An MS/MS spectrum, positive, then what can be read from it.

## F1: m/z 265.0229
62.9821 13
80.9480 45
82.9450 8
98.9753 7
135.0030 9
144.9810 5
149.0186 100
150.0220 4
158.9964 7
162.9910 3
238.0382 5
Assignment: Probably not a sample metabolite as such: calcium adduct ion, CaC7H13O8+. This scan alone may not settle the call. Confidence 0.90. Retention 21 s.

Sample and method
Source: Homo sapiens
Instrument: Q Exactive
Sample metadata: material: serum
Project: U19 T1000 Serum Untargeted Metabolomics
